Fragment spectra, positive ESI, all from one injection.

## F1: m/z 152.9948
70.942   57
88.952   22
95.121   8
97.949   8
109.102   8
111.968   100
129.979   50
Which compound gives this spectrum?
Reads as inorganic or metal-containing ion. Retention 5.0 min.

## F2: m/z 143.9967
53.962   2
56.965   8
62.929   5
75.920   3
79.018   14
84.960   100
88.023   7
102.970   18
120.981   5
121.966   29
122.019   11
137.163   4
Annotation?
Reads as inorganic or metal-containing ion. Retention 5.3 min.

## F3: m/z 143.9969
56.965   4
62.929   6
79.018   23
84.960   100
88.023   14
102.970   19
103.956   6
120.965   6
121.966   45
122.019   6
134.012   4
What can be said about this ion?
Reads as inorganic or metal-containing ion. Retention 5.6 min.

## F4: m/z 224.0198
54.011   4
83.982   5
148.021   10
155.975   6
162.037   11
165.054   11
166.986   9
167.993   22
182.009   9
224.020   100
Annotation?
C10H10NOS2+; most likely C10H9NOS2 as [M+H]+. No structure assigned. Class: Benzothiazoles. Retention 4.8 min.
Annotated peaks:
- 148.021 C8H6NS+ (C2H4OS lost)
- 162.037 C9H8NS+ (CH2OS lost)
- 166.986 C7H5NS2+•
- 167.993 C7H6NS2+ (C3H4O lost)
- 182.009 C8H8NS2+ (C2H2O lost)
- 224.020 C10H10NOS2+ precursor
Candidates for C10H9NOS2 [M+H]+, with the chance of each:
- 39% 1-(1,3-benzothiazol-2-ylsulfanyl)propan-2-one, CC(=O)CSc1nc2ccccc2s1
- 4% 3-(1,3-benzothiazol-2-ylsulfanyl)prop-2-en-1-ol, OCC=CSc1nc2ccccc2s1
- 57% something else

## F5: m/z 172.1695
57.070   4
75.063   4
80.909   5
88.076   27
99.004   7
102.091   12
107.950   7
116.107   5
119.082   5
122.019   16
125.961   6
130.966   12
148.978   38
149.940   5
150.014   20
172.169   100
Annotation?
C10H22NO+; most likely C10H21NO as [M+H]+. No structure assigned. Retention 5.1 min.

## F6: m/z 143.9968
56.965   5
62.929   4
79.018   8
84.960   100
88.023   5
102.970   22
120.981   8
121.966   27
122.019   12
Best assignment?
Reads as inorganic or metal-containing ion. Retention 4.9 min.

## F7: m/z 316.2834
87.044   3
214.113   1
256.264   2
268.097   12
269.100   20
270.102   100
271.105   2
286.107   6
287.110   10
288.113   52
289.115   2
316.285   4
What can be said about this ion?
Ion formula probably C18H38NO3+. A better scan would help confirm this. Some main peaks are unassigned, so the spectrum may be mixed. Retention 5.4 min.

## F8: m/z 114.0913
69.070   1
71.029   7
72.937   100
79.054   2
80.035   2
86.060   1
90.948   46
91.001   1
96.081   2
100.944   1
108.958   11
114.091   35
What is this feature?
Ion formula probably C6H12NO+. Some main peaks are unassigned, so the spectrum may be mixed. Retention 5.3 min.

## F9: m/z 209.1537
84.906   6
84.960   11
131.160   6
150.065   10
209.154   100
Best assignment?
The ion is C13H21O2+. A better scan would help confirm this. Retention 5.1 min.

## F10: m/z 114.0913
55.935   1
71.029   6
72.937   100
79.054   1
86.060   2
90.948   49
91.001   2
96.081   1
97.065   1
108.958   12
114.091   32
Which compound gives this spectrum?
Ion formula probably C6H12NO+. Some main peaks are unassigned, so the spectrum may be mixed. Retention 4.9 min.

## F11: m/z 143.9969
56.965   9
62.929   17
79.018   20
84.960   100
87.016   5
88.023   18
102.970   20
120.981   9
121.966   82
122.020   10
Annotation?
Reads as inorganic or metal-containing ion. Retention 6.0 min.

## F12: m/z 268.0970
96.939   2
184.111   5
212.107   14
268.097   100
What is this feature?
The ion is C16H14NO3+. Retention 5.7 min.
Annotated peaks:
- 184.111 C13H14N+ (C3O3 lost)
- 212.107 C14H14NO+ (C2O2 lost)
- 268.097 C16H14NO3+ precursor
Candidates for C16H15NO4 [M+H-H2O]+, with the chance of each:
- 30% Coumarin 343, O=C(O)c1cc2cc3c4c(c2oc1=O)CCCN4CCC3
- 70% something else

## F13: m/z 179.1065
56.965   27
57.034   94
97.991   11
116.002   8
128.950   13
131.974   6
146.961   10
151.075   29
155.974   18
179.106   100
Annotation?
C11H15O2+; most likely C11H14O2 as [M+H]+. No structure assigned. A better scan would help confirm this. Retention 5.1 min.
Annotated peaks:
- 57.034 C3H5O+
- 151.075 C9H11O2+ (C2H4 lost)
- 179.106 C11H15O2+ precursor

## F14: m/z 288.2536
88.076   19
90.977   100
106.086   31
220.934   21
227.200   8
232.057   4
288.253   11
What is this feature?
Lauryl diethanolamide, CCCCCCCCCCCC(=O)N(CCO)CCO or a close isomer (C16H33NO3, [M+H]+). Some main peaks are unassigned, so the spectrum may be mixed. Retention 5.6 min.

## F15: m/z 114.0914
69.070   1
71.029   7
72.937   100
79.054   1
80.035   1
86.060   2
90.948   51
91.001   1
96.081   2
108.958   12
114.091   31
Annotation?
Ion formula probably C6H12NO+. Some main peaks are unassigned, so the spectrum may be mixed. Retention 5.6 min.

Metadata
Mass spectrometer: Q Exactive
Method: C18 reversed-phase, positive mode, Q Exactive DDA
Run type: pooled QC
Study: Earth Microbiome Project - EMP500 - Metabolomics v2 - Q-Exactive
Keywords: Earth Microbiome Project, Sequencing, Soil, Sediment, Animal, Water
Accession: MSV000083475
